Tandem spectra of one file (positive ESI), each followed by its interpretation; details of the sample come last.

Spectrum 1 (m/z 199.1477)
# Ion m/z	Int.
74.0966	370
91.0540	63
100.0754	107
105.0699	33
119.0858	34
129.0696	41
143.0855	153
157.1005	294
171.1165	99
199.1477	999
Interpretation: Tentative composition C15H19+. Confidence 0.64. tR 258 s.
Assigned peaks: 199.1477 = C15H19+ precursor; 171.1165 = C13H15+ loss of C2H4; 157.1005 = C12H13+ loss of C3H6; 143.0855 = C11H11+ loss of C4H8; 129.0696 = C10H9+ loss of C5H10; 119.0858 = C9H11+ loss of C6H8; 105.0699 = C8H9+ loss of C7H10; 91.0540 = C7H7+

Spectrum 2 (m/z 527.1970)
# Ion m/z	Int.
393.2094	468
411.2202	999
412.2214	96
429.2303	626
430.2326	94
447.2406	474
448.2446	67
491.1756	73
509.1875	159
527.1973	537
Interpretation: Losses from the precursor: H2O to 509.1875, SO3 to 447.2406. tR 258 s.

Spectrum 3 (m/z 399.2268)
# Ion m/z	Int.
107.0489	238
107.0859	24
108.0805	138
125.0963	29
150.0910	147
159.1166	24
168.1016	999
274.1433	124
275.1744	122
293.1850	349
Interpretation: C23H31N2O4+; most likely C23H30N2O4 as [M+H]+. No structure assigned. Confidence 0.84. tR 259 s.
Assigned peaks: 293.1850 = C16H25N2O3+; 275.1744 = C16H23N2O2+; 274.1433 = C16H20NO3+; 168.1016 = C9H14NO2+; 150.0910 = C9H12NO+; 108.0805 = C7H10N+; 107.0489 = C7H7O+

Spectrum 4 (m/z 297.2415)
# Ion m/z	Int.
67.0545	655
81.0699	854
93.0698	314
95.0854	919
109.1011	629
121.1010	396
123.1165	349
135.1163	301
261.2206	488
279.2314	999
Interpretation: A weak lead: FA 18:1;O2, C18H34O4, [M+H-H2O]+. Confidence 0.55. tR 261 s.
Assigned peaks: 279.2314 = C18H31O2+ loss of H2O; 261.2206 = C18H29O+ loss of 2 H2O; 135.1163 = C10H15+; 123.1165 = C9H15+; 121.1010 = C9H13+; 109.1011 = C8H13+; 95.0854 = C7H11+; 93.0698 = C7H9+; 81.0699 = C6H9+; 67.0545 = C5H7+

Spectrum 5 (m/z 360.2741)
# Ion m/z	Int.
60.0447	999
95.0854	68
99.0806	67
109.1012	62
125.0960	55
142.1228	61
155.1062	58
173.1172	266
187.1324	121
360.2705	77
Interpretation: C19H38NO5+; most likely C19H37NO5 as [M+H]+. No structure assigned. Confidence 0.84. tR 262 s.
Assigned peaks: 360.2705 = C19H38NO5+ precursor; 187.1324 = C10H19O3+; 173.1172 = C9H17O3+; 155.1062 = C9H15O2+; 142.1228 = C8H16NO+; 125.0960 = C8H13O+; 109.1012 = C8H13+; 99.0806 = C6H11O+; 95.0854 = C7H11+; 60.0447 = C2H6NO+

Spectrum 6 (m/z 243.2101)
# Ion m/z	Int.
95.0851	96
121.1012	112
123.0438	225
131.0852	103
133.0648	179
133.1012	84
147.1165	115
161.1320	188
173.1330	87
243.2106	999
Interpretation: Ion formula C18H27+; adduct and structure open. Confidence 1.00. tR 262 s.
Assigned peaks: 243.2106 = C18H27+ precursor; 173.1330 = C13H17+ loss of C5H10; 161.1320 = C12H17+ loss of C6H10; 147.1165 = C11H15+ loss of C7H12; 133.1012 = C10H13+; 131.0852 = C10H11+; 121.1012 = C9H13+; 95.0851 = C7H11+

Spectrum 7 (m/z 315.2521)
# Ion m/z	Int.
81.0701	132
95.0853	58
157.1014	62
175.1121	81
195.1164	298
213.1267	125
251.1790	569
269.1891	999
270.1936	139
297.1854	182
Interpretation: Tentative composition C18H35O4+. Another ion of the same compound would help confirm this. Much of the strong signal is not assigned to this ion. tR 262 s.

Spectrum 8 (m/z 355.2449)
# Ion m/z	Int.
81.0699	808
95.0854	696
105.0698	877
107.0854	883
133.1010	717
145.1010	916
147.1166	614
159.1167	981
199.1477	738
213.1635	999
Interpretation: By mass alone: 159.1167 C12H15+, 147.1166 C11H15+, 145.1010 C11H13+, 133.1010 C10H13+, 107.0854 C8H11+, 105.0698 C8H9+, 95.0854 C7H11+, 81.0699 C6H9+. Ranked ion formulas (unconfirmed): C24H35S+, score 0.32. tR 262 s.

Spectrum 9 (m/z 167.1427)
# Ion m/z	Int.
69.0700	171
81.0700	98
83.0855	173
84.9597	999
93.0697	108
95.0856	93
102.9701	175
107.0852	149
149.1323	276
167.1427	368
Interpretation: Ion formula C11H19O+; adduct and structure open. tR 264 s.

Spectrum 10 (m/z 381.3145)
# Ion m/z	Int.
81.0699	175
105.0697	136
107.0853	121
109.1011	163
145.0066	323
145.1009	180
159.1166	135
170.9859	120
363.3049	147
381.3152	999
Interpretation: Ion formula C27H41O+; adduct and structure open. Likely class: Steroids and steroid derivatives. Confidence 0.91. tR 265 s.
Assigned peaks: 381.3152 = C27H41O+ precursor; 363.3049 = C27H39+ loss of H2O; 159.1166 = C12H15+; 145.1009 = C11H13+; 109.1011 = C8H13+; 107.0853 = C8H11+; 105.0697 = C8H9+; 81.0699 = C6H9+
Chance of each structure: CC(C=CC1CC1C)C1CCC2C3=CC=C4CC(O)CCC4(C)C3CCC21C as [M+H]+, p=0.05; C=C(C)CC=CC(C)C1CCC2C3=CC=C4CC(O)CCC4(C)C3CCC21C as [M+H]+, p=0.05; Secalciferol, C=C1CCC(O)CC1=CC=C1CCCC2(C)C1CCC2C(C)CCC(O)C(C)(C)O as [M+H-2H2O]+, p=0.04; CC(CCC(O)C(C)(C)O)C1CCC2C3=CC=C4CC(O)CCC4(C)C3CCC21C as [M+H-2H2O]+, p=0.04; none of these, p=0.82

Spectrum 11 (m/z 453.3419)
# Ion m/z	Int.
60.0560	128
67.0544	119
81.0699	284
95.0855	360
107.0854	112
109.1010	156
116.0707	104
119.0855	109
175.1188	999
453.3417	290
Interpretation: Ranked ion formulas (unconfirmed): C24H45N4O4+, score 0.50. The first would be C24H44N4O4 as [M+H]+. Under C24H45N4O4+: main product ions: 175.1188 C6H15N4O2+, 119.0855 C9H11+, 116.0707 C5H10NO2+, 109.1010 C8H13+, 107.0854 C8H11+, 95.0855 C7H11+, 81.0699 C6H9+, 67.0544 C5H7+. tR 267 s.

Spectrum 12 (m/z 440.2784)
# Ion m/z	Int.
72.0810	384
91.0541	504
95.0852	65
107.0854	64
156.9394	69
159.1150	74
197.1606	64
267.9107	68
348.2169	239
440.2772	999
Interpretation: Tentative composition C27H38NO4+. Confidence 0.74. tR 268 s.
Assigned peaks: 440.2772 = C27H38NO4+ precursor; 348.2169 = C20H30NO4+ loss of C7H8; 107.0854 = C8H11+; 95.0852 = C7H11+; 91.0541 = C7H7+; 72.0810 = C4H10N+
Chance of each structure for C27H37NO4 [M+H]+: C=C1CCC2C(C)(CO)C(O)CCC2(C)C1CC(NCc1ccccc1)C1=CCOC1=O, p=0.13; none of these, p=0.87

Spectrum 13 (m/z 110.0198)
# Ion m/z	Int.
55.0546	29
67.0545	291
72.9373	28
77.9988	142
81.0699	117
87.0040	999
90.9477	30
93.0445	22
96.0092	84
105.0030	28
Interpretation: No confident match or formula. tR 268 s.

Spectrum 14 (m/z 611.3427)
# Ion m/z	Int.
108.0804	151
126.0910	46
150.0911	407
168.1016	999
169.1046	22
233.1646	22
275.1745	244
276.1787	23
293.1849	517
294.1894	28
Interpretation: Tentative composition C33H47N4O7+. Likely class: Tetrapyrroles and derivatives. This scan alone may not settle the call. Confidence 0.83. tR 270 s.
Assigned peaks: 293.1849 = C16H25N2O3+; 275.1745 = C16H23N2O2+; 168.1016 = C9H14NO2+; 150.0911 = C9H12NO+; 126.0910 = C7H12NO+; 108.0804 = C7H10N+

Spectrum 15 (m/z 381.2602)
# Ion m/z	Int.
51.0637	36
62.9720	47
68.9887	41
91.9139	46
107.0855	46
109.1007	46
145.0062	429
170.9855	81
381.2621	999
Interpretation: By mass alone: 109.1007 C8H13+, 107.0855 C8H11+. Ranked ion formulas (unconfirmed): C18H41N2O2S2+, score 0.09. tR 271 s.

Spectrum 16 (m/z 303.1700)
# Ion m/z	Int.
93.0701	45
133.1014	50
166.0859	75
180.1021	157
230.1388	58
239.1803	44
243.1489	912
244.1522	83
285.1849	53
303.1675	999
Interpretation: Losses from the precursor: C2H4O2 to 243.1489. Ranked ion formulas (unconfirmed): C17H23N2O3+, score 0.69. The first would be C17H22N2O3 as [M+H]+. Under C17H23N2O3+: assigned ions: 243.1489 C15H19N2O+, 180.1021 C10H14NO2+, 166.0859 C9H12NO2+, 133.1014 C10H13+, 93.0701 C7H9+. tR 271 s.

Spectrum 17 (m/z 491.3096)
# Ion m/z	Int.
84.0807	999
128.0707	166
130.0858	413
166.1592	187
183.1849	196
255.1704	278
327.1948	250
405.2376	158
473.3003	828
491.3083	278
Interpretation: Tentative composition C27H43N2O6+. Confidence 0.77. tR 277 s.
Assigned peaks: 491.3083 = C27H43N2O6+ precursor; 473.3003 = C27H41N2O5+ loss of H2O; 405.2376 = C22H33N2O5+ loss of C5H10O; 327.1948 = C21H27O3+; 255.1704 = C13H23N2O3+; 183.1849 = C11H23N2+; 166.1592 = C11H20N+; 130.0858 = C6H12NO2+; 128.0707 = C6H10NO2+; 84.0807 = C5H10N+

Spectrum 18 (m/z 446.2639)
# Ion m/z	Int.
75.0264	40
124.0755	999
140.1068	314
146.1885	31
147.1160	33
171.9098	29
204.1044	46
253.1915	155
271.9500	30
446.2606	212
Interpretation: By mass alone: 140.1068 C8H14NO+, 124.0755 C7H10NO+. tR 280 s.

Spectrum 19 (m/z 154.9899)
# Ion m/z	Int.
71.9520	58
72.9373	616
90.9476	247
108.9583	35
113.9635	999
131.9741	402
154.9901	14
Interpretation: Reads as inorganic or metal-containing ion. Confidence 0.80. tR 283 s.

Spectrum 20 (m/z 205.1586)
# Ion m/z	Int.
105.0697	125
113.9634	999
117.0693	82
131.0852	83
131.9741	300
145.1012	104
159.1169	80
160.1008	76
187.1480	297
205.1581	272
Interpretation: Ion formula C14H21O+; adduct and structure open. Much of the strong signal is not assigned to this ion. tR 284 s.

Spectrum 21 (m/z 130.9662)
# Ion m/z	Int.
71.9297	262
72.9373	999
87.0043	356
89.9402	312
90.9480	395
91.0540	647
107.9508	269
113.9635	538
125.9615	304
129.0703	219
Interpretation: Reads as inorganic or metal-containing ion. Confidence 0.80. tR 285 s.

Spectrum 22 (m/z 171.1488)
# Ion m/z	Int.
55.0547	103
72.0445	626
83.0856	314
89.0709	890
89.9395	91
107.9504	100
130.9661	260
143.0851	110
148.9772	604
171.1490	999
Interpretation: Tentatively 3-Cyclohexyl-1,1-dimethylurea, CN(C)C(=O)NC1CCCCC1 or a related isomer (C9H18N2O, [M+H]+). Confidence 0.55. tR 285 s.
Assigned peaks: 171.1490 = C9H19N2O+ precursor; 89.0709 = C3H9N2O+ loss of C6H10; 83.0856 = C6H11+ loss of C3H8N2O; 72.0445 = C3H6NO+ loss of C6H13N; 55.0547 = C4H7+
Chance of each structure for C9H18N2O [M+H]+: 3-Cyclohexyl-1,1-dimethylurea, CN(C)C(=O)NC1CCCCC1, p=0.47; none of these, p=0.53

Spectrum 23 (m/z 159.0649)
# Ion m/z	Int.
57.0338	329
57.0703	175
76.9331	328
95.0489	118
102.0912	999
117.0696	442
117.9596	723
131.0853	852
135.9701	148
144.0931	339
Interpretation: Reads as inorganic or metal-containing ion. This scan alone may not settle the call. Confidence 0.78. tR 286 s.

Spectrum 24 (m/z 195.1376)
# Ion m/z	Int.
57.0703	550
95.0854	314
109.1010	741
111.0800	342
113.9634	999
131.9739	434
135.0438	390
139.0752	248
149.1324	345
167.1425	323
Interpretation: C12H19O2+; most likely C12H18O2 as [M+H]+. No structure assigned. Confidence 0.73. tR 287 s.
Assigned peaks: 167.1425 = C11H19O+ loss of CO; 149.1324 = C11H17+ loss of CH2O2; 139.0752 = C8H11O2+ loss of C4H8; 111.0800 = C7H11O+ loss of C5H8O; 109.1010 = C8H13+ loss of C4H6O2; 95.0854 = C7H11+; 57.0703 = C4H9+

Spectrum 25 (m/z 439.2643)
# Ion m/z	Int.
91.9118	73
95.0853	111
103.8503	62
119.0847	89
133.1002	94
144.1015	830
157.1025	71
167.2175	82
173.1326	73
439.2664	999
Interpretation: By mass alone: 173.1326 C13H17+, 144.1015 C7H14NO2+, 119.0847 C9H11+, 95.0853 C7H11+. tR 287 s.

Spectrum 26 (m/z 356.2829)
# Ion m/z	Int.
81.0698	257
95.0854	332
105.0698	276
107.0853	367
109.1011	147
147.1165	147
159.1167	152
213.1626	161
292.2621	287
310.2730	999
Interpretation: By mass alone: 147.1165 C11H15+, 109.1011 C8H13+, 107.0853 C8H11+, 105.0698 C8H9+, 95.0854 C7H11+, 81.0698 C6H9+. tR 288 s.

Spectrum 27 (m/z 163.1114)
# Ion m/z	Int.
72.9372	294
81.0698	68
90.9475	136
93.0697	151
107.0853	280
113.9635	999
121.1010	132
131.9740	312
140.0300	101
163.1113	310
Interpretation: Tentative composition C11H15O+. Much of the strong signal is not assigned to this ion. tR 293 s.

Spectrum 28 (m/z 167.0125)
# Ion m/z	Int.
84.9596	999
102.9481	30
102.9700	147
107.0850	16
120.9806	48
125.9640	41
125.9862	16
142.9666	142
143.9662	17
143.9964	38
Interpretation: Reads as inorganic or metal-containing ion. Confidence 0.80. tR 295 s.

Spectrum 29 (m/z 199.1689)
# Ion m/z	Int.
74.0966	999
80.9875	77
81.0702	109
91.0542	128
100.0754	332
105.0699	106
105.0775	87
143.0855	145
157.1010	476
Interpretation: Ion formula C12H23O2+; adduct and structure open. This scan alone may not settle the call. Much of the strong signal is not assigned to this ion. tR 298 s.

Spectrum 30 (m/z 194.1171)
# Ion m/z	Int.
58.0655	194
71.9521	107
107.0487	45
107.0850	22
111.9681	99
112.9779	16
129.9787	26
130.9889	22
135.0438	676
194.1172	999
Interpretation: C11H16NO2+; most likely C11H16NO2 as [M]+. No structure assigned. Confidence 0.80. tR 304 s.
Assigned peaks: 194.1172 = C11H16NO2+ precursor; 135.0438 = C8H7O2+ loss of C3H9N; 107.0487 = C7H7O+ loss of C4H9NO; 58.0655 = C3H8N+
Chance of each structure for C11H16NO2 [M]+: (4-carboxyphenyl)methyl-trimethylazanium, C[N+](C)(C)Cc1ccc(C(=O)O)cc1, p=0.48; (3-carboxyphenyl)methyl-trimethylazanium, C[N+](C)(C)Cc1cccc(C(=O)O)c1, p=0.03; none of these, p=0.49

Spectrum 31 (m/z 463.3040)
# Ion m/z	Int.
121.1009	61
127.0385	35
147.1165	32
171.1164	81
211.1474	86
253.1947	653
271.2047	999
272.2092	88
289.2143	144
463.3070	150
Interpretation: C27H43O6+; most likely C27H42O6 as [M+H]+. No structure assigned. Confidence 0.84. tR 304 s.
Assigned peaks: 463.3070 = C27H43O6+ precursor; 271.2047 = C19H27O+; 253.1947 = C19H25+; 211.1474 = C16H19+; 171.1164 = C13H15+; 121.1009 = C9H13+

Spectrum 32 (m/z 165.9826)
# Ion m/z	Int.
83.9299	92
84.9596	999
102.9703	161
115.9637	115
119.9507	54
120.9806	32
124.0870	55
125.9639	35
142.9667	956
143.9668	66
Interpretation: Reads as inorganic or metal-containing ion. Confidence 0.80. tR 305 s.

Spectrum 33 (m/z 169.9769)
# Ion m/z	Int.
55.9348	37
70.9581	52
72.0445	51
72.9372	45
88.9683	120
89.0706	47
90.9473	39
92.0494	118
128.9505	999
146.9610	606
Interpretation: Reads as inorganic or metal-containing ion. Confidence 0.80. tR 306 s.

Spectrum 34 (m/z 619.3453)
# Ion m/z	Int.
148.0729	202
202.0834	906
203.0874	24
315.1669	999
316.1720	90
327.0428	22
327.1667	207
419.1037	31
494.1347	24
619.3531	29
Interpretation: Likely Stercobilinogen, CCC1C(=O)NC(Cc2[nH]c(Cc3[nH]c(CC4NC(=O)C(C)C4CC)c(C)c3CCC(=O)O)c(CCC(=O)O)c2C)C1C (C33H48N4O6, [M+Na]+). Confidence 0.77. tR 310 s.
Assigned peaks: 619.3531 = C33H48N4NaO6+ precursor; 202.0834 = C10H13NNaO2+; 148.0729 = C7H11NNaO+
Chance of each structure for C33H48N4O6 [M+Na]+: Stercobilinogen, CCC1C(=O)NC(Cc2[nH]c(Cc3[nH]c(CC4NC(=O)C(C)C4CC)c(C)c3CCC(=O)O)c(CCC(=O)O)c2C)C1C, p=0.77; none of these, p=0.23

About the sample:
Species: Mus musculus
Acquired on: Q Exactive
Treatment: MV
Time: surgery
Method: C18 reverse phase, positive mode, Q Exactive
Extract: methanol-water (1:1)
Strain: C57BL/6N
Latitude and longitude as deposited: 42.06 N, 87.67 W
Sleep: ad libitum
Material: stool
Dataset: ONR Primary - Stool
